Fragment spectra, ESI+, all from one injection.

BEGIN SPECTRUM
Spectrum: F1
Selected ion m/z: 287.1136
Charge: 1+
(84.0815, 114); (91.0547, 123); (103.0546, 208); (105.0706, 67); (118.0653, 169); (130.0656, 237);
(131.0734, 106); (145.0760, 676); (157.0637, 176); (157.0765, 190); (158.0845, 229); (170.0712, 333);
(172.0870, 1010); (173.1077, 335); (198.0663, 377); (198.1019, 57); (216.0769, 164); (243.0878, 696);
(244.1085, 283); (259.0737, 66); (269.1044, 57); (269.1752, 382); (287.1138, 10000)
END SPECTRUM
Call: [M+H]+ of C14H14N4O3, probably 10-(2-hydroxyethyl)-7,8-dimethylbenzo[g]pteridine-2,4-dione, Cc1cc2nc3c(=O)[nH]c(=O)nc-3n(CCO)c2cc1C. Likely class: Pteridines and derivatives. Estimated probability 0.71. It comes off at 256 s.
Possible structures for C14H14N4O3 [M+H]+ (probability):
  10-(2-hydroxyethyl)-7,8-dimethylbenzo[g]pteridine-2,4-dione, Cc1cc2nc3c(=O)[nH]c(=O)nc-3n(CCO)c2cc1C (0.71)
  10-(methoxymethyl)-7,8-dimethylbenzo[g]pteridine-2,4-dione, COCn1c2nc(=O)[nH]c(=O)c-2nc2cc(C)c(C)cc21 (0.03)
  something else (0.26)
Peaks:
  84.0815 = C5H10N+
  91.0547 = C7H7+
  103.0546 = C8H7+
  105.0706 = C8H9+
  118.0653 = C8H8N+
  130.0656 = C9H8N+
  131.0734 = C9H9N+•
  145.0760 = C9H9N2+
  157.0637 = C9H7N3+•
  157.0765 = C10H9N2+
  158.0845 = C10H10N2+•
  170.0712 = C10H8N3+
  172.0870 = C10H10N3+
  173.1077 = C11H13N2+
  198.0663 = C11H8N3O+ (loss of C3H7NO2)
  216.0769 = C11H10N3O2+ (loss of C3H5NO)
  243.0878 = C12H11N4O2+ (loss of C2H4O)
  244.1085 = C13H14N3O2+ (loss of HNCO)
  269.1044 = C14H13N4O2+ (loss of H2O)
  287.1138 = precursor

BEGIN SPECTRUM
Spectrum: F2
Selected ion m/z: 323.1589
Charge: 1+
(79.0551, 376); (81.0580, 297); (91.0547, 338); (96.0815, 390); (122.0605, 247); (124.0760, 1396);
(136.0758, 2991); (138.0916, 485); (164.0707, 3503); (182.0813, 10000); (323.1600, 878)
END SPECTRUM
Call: Best ion formula, uncertain: C16H23N2O5+. Estimated probability 0.51. It comes off at 299 s.
Peaks:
  124.0760 = C7H10NO+
  136.0758 = C8H10NO+
  138.0916 = C8H12NO+
  164.0707 = C9H10NO2+
  182.0813 = C9H12NO3+
  323.1600 = precursor

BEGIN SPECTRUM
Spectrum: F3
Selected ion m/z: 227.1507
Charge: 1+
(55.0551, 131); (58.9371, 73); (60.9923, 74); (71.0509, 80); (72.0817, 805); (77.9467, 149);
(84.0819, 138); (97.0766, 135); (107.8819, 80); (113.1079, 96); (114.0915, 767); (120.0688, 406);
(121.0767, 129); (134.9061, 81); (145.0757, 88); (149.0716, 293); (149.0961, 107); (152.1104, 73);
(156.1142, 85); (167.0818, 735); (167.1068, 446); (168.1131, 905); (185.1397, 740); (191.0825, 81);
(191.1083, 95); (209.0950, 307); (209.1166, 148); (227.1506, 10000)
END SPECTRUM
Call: Ion C10H19N4O2+, likely [M+H]+ of C10H18N4O2; structure open. A better scan would help confirm this. Estimated probability 0.74. The spectrum may be mixed. It comes off at 300 s.
Peaks:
  55.0551 = C4H7+
  72.0817 = C4H10N+
  84.0819 = C5H10N+
  97.0766 = C5H9N2+
  113.1079 = C6H13N2+
  114.0915 = C6H12NO+
  120.0688 = C7H8N2+•
  121.0767 = C7H9N2+
  145.0757 = C9H9N2+ (loss of CH10N2O2)
  149.0716 = C8H9N2O+ (loss of C2H10N2O)
  156.1142 = C7H14N3O+ (loss of C3H5NO)
  167.0818 = C8H11N2O2+ (loss of C2H8N2)
  168.1131 = C8H14N3O+ (loss of C2H5NO)
  185.1397 = C8H17N4O+ (loss of C2H2O)
  209.1166 = C10H15N3O2+•
  227.1506 = precursor

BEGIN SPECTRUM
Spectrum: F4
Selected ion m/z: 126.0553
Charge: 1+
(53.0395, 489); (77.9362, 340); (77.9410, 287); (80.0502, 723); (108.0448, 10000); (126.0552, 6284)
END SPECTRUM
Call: Best ion formula, uncertain: C6H8NO2+. May be an in-source fragment. Estimated probability 0.81. It comes off at 305 s.
Peaks:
  53.0395 = C4H5+ (loss of C2H3NO2)
  80.0502 = C5H6N+ (loss of CH2O2)
  108.0448 = C6H6NO+ (loss of H2O)
  126.0552 = precursor

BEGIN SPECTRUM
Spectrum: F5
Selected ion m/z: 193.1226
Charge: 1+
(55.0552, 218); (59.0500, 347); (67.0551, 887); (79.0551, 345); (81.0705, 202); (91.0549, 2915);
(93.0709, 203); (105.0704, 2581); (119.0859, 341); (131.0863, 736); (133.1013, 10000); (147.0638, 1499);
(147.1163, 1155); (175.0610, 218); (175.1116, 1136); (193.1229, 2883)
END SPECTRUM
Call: [M+H-H2O]+ of C12H18O3, probably Jasmonic acid, CCC=CCC1C(=O)CCC1CC(=O)O. Estimated probability 0.74. It comes off at 309 s.
Possible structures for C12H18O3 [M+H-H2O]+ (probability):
  Jasmonic acid, CCC=CCC1C(=O)CCC1CC(=O)O (0.74)
  something else (0.26)
Peaks:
  67.0551 = C5H7+
  91.0549 = C7H7+
  105.0704 = C8H9+ (loss of C4H8O2)
  131.0863 = C10H11+ (loss of C2H6O2)
  133.1013 = C10H13+ (loss of C2H4O2)
  147.1163 = C11H15+ (loss of CH2O2)
  175.1116 = C12H15O+ (loss of H2O)
  193.1229 = precursor

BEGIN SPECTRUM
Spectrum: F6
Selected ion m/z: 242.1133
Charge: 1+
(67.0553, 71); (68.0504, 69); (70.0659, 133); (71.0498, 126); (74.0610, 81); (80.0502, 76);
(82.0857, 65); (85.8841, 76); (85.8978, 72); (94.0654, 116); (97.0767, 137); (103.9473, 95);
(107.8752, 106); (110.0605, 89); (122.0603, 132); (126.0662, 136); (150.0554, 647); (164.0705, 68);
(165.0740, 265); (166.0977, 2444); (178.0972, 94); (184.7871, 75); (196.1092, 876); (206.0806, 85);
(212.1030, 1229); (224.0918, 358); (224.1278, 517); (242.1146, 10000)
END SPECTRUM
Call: Ion C10H16N3O4+, likely [M+H]+ of C10H15N3O4; structure open. Estimated probability 0.70. It comes off at 327 s.
Peaks:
  70.0659 = C4H8N+
  71.0498 = C4H7O+
  94.0654 = C6H8N+
  97.0767 = C5H9N2+
  122.0603 = C7H8NO+
  126.0662 = C5H8N3O+
  150.0554 = C8H8NO2+ (loss of C2H8N2O2)
  166.0977 = C8H12N3O+ (loss of C2H4O3)
  196.1092 = C9H14N3O2+ (loss of CH2O2)
  212.1030 = C9H14N3O3+ (loss of CH2O)
  242.1146 = precursor

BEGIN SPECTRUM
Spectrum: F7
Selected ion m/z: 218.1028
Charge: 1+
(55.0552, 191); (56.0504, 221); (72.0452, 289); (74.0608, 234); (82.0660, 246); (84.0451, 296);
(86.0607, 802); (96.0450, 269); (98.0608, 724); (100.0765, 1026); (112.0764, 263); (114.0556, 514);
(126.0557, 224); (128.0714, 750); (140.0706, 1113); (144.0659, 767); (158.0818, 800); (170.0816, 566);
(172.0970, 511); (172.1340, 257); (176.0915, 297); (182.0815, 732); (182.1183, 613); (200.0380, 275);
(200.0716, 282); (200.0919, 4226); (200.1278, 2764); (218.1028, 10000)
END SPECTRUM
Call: Ion C9H16NO5+, likely [M+H]+ of C9H15NO5; structure open. Estimated probability 0.70. It comes off at 342 s.
Possible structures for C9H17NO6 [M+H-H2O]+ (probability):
  CC(NC(CCCC(=O)O)C(=O)O)C(O)O (0.07)
  O=C(O)C1CC(O)CN1CC(O)C(O)CO (0.04)
  something else (0.89)
Peaks:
  55.0552 = C4H7+
  56.0504 = C3H6N+
  72.0452 = C3H6NO+
  74.0608 = C3H8NO+
  82.0660 = C5H8N+
  84.0451 = C4H6NO+
  86.0607 = C4H8NO+
  96.0450 = C5H6NO+
  98.0608 = C5H8NO+
  100.0765 = C5H10NO+
  112.0764 = C6H10NO+
  114.0556 = C5H8NO2+
  126.0557 = C6H8NO2+ (loss of C3H8O3)
  128.0714 = C6H10NO2+ (loss of C3H6O3)
  140.0706 = C7H10NO2+ (loss of C2H6O3)
  144.0659 = C6H10NO3+ (loss of C3H6O2)
  158.0818 = C7H12NO3+ (loss of C2H4O2)
  170.0816 = C8H12NO3+ (loss of CH4O2)
  172.0970 = C8H14NO3+ (loss of CH2O2)
  176.0915 = C7H14NO4+ (loss of C2H2O)
  182.0815 = C9H12NO3+ (loss of 2 H2O)
  200.0919 = C9H14NO4+ (loss of H2O)
  218.1028 = precursor

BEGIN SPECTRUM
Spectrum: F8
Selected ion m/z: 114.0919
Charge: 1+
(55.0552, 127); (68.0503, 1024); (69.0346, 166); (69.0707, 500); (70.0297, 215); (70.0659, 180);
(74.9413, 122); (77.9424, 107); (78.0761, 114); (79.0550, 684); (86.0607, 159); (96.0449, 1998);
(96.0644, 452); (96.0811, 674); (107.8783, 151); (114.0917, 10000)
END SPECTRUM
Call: Best ion formula, uncertain: C6H12NO+. Estimated probability 0.70. It comes off at 349 s.
Possible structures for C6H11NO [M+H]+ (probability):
  Caprolactam, OC1=NCCCCC1 (0.14)
  something else (0.86)
Peaks:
  55.0552 = C4H7+ (loss of C2H5NO)
  68.0503 = C4H6N+ (loss of C2H6O)
  69.0346 = C4H5O+ (loss of C2H7N)
  69.0707 = C5H9+ (loss of CH3NO)
  70.0297 = C3H4NO+ (loss of C3H8)
  70.0659 = C4H8N+ (loss of C2H4O)
  79.0550 = C6H7+ (loss of H2O + NH3)
  86.0607 = C4H8NO+ (loss of C2H4)
  96.0811 = C6H10N+ (loss of H2O)
  114.0917 = precursor

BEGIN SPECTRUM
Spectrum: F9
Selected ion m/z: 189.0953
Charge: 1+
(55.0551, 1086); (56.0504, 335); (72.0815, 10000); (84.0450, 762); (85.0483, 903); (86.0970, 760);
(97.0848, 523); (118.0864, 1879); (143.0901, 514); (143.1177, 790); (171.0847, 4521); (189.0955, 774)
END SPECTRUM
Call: Neutral losses: H2O to 171.0847. No confident formula. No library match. The spectrum may be mixed. It comes off at 356 s.

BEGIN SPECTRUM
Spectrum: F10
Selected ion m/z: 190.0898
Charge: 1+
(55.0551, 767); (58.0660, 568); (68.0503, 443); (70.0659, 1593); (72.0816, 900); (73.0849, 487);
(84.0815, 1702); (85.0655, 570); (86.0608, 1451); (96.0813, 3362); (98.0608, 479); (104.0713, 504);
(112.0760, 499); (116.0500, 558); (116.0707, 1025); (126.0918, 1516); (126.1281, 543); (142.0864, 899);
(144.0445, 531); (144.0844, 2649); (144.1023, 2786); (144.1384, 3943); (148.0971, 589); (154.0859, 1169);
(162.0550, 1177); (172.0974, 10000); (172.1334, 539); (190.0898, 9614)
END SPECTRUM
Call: Best ion formula, uncertain: C8H16NO2S+. Estimated probability 0.55. The spectrum may be mixed. It comes off at 360 s.
Peaks:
  55.0551 = C4H7+
  58.0660 = C3H8N+
  68.0503 = C4H6N+
  70.0659 = C4H8N+
  72.0816 = C4H10N+
  84.0815 = C5H10N+
  85.0655 = C5H9O+
  86.0608 = C4H8NO+
  96.0813 = C6H10N+ (loss of C2H6O2S)
  98.0608 = C5H8NO+ (loss of C3H8OS)
  104.0713 = C4H10NO2+ (loss of C4H6S)
  112.0760 = C6H10NO+ (loss of C2H6OS)
  116.0707 = C5H10NO2+ (loss of C3H6S)
  126.0918 = C7H12NO+ (loss of CH4OS)
  126.1281 = C8H16N+ (loss of O2S)
  142.0864 = C7H12NO2+ (loss of CH4S)
  144.0844 = C7H14NS+ (loss of CH2O2)
  144.1023 = C7H14NO2+ (loss of CH2S)
  154.0859 = C8H12NO2+ (loss of H4S)
  190.0898 = precursor

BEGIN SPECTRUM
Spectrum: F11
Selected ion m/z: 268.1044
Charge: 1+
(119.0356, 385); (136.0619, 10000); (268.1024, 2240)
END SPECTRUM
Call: Likely Adenosine, Nc1ncnc2c1ncn2C1OC(CO)C(O)C1O or a close isomer (C10H13N5O4, [M+H]+). Likely class: Purine nucleosides. Estimated probability 0.85. It comes off at 364 s.
Possible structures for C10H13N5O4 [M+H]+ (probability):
  Adenosine, Nc1ncnc2c1ncn2C1OC(CO)C(O)C1O (0.42)
  something else (0.58)
Peaks:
  136.0619 = C5H6N5+
  268.1024 = precursor

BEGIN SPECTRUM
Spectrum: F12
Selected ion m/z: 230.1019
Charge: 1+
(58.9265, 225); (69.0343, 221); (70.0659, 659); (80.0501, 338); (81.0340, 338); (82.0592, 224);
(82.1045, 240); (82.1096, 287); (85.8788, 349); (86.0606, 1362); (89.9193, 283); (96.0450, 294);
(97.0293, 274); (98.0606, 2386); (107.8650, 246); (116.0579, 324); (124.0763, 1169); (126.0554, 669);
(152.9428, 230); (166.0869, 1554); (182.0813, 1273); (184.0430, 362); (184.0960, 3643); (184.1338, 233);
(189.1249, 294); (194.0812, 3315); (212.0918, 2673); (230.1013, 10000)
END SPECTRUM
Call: Best ion formula, uncertain: C10H16NO5+. Estimated probability 0.57. It comes off at 364 s.
Peaks:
  69.0343 = C4H5O+
  70.0659 = C4H8N+
  80.0501 = C5H6N+
  81.0340 = C5H5O+
  86.0606 = C4H8NO+
  96.0450 = C5H6NO+
  97.0293 = C5H5O2+
  98.0606 = C5H8NO+
  124.0763 = C7H10NO+
  126.0554 = C6H8NO2+
  166.0869 = C9H12NO2+ (loss of CH2O2 + H2O)
  182.0813 = C9H12NO3+ (loss of CH4O2)
  194.0812 = C10H12NO3+ (loss of 2 H2O)
  212.0918 = C10H14NO4+ (loss of H2O)
  230.1013 = precursor

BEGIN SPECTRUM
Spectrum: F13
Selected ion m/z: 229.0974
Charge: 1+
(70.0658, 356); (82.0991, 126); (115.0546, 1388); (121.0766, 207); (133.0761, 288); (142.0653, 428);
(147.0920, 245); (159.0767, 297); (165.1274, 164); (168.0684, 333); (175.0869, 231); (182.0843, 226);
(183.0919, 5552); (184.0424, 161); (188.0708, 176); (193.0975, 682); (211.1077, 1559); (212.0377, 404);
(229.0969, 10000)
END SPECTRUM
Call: Neutral losses: CH2O2 to 183.0919. By mass alone: 142.0653 C10H8N+, 133.0761 C8H9N2+, 115.0546 C9H7+, 70.0658 C4H8N+. No confident formula. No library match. It comes off at 368 s.

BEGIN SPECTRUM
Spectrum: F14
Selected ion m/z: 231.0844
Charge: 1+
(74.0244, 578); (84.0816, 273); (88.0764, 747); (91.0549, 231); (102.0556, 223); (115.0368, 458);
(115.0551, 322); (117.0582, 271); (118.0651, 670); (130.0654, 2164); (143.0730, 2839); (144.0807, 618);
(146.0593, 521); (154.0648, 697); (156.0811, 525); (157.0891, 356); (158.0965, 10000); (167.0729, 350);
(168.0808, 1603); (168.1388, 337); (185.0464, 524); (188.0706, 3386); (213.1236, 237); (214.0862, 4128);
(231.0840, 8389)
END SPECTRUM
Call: The ion is C8H16NaO6+. Another ion of the same compound would help confirm this. Some main peaks are unassigned, so the spectrum may be mixed. The spectrum may be mixed. It comes off at 382 s.

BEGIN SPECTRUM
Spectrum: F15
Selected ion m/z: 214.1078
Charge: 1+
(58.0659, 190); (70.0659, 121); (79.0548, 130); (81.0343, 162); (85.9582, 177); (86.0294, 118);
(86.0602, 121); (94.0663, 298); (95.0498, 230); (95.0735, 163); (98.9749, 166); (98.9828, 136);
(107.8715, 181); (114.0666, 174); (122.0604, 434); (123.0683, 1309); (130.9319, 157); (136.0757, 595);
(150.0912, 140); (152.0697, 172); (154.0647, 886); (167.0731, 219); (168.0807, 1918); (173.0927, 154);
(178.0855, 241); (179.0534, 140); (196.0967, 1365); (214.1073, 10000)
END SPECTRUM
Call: Best ion formula, uncertain: C10H16NO4+. Estimated probability 0.80. It comes off at 386 s.
Peaks:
  58.0659 = C3H8N+
  70.0659 = C4H8N+
  79.0548 = C6H7+
  81.0343 = C5H5O+
  86.0602 = C4H8NO+
  94.0663 = C6H8N+
  95.0498 = C6H7O+
  122.0604 = C7H8NO+ (loss of C3H8O3)
  123.0683 = C7H9NO+•
  136.0757 = C8H10NO+ (loss of C2H6O3)
  150.0912 = C9H12NO+ (loss of CH2O2 + H2O)
  196.0967 = C10H14NO3+ (loss of H2O)
  214.1073 = precursor

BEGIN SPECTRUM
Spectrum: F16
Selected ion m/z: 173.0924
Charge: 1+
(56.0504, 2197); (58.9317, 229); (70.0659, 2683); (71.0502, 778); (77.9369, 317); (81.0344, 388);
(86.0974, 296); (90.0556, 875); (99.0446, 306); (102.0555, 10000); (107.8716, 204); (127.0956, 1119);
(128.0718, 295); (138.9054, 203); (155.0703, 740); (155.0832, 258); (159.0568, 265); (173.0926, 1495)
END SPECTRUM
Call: Ion C7H13N2O3+, likely [M+H]+ of C7H12N2O3; structure open. Likely class: Carboxylic acids and derivatives. Estimated probability 0.80. It comes off at 398 s.
Peaks:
  56.0504 = C3H6N+
  70.0659 = C4H8N+
  71.0502 = C4H7O+
  90.0556 = C3H8NO2+ (loss of C4H5NO)
  102.0555 = C4H8NO2+ (loss of C3H5NO)
  173.0926 = precursor

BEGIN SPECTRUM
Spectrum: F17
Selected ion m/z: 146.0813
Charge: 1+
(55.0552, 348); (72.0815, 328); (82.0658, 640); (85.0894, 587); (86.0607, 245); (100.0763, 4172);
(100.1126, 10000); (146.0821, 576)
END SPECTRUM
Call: Ion C6H12NO3+, likely [M+H]+ of C6H11NO3; structure open. Some main peaks are unassigned, so the spectrum may be mixed. The spectrum may be mixed. It comes off at 408 s.

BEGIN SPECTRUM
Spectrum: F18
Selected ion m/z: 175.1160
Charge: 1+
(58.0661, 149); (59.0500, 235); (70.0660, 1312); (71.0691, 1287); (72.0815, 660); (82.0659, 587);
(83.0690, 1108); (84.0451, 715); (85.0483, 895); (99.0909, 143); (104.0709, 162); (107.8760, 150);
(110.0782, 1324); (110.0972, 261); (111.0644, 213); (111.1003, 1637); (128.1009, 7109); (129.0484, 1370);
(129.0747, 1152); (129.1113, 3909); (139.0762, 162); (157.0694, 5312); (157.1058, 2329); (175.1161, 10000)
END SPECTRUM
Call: The ion is C8H16NO3+. What was isolated is the M+1 isotope of that ion. The spectrum may be mixed. It comes off at 419 s.

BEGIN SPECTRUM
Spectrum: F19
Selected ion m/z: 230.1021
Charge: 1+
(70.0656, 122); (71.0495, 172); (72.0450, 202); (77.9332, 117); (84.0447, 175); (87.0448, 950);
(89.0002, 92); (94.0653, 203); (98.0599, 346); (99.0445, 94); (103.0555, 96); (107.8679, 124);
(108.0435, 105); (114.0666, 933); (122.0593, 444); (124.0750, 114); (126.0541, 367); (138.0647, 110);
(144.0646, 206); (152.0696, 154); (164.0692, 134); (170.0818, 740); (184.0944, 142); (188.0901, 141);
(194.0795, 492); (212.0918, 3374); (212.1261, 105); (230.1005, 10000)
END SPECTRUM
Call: Neutral losses: H2O to 212.0918, C2H4O2 to 170.0818, C5H8O4 to 98.0599. By mass alone: 170.0818 C8H12NO3+, 114.0666 C4H8N3O+, 94.0653 C6H8N+, 87.0448 C4H7O2+, 84.0447 C4H6NO+, 72.0450 C3H6NO+, 71.0495 C4H7O+. No confident formula. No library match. It comes off at 426 s.

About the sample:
Species: Homo sapiens
Mass spectrometer: Thermo Q Exactive HF hybrid Orbitrap
Material: feces
Clinical group: not peanut allergic (tolerant)
This injection: chromatography: HILIC; SeQuant ZIC-pHILIC (150 x 2.1 mm,5um); allergic infant: Tolerant 8 yrs
Dataset: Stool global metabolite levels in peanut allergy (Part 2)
